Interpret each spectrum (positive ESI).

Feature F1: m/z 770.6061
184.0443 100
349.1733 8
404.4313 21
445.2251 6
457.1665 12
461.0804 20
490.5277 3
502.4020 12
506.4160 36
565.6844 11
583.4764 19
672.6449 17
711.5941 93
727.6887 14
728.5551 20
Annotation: Tentative composition C44H85NO7P+. Retention 59.2 min.

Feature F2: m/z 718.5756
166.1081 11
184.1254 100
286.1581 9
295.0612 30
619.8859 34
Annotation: A weak lead: PC O-32:1, C40H80NO7P, [M+H]+. Retention 59.2 min.
Assigned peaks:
m/z 166.1081 C6H16NO4+

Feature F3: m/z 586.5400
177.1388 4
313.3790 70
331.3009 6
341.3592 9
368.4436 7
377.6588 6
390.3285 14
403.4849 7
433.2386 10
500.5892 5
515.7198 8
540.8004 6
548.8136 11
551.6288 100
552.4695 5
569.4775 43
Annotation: The ion is C35H72NO5+. A better scan would help confirm this. Much of the strong signal is not assigned to this ion. Retention 59.2 min.

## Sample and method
Source: Homo sapiens
Acquired on: LTQ Orbitrap Velos
Sample metadata: time: 12 h; treatment: mock infection; material: cultured lung cells, lipid extract; extract: MPLEx chloroform/methanol, organic phase (lipids); method: lipidomics LC-MS/MS, positive mode, C18 column, LTQ Orbitrap Velos; strain: Calu-3
Title: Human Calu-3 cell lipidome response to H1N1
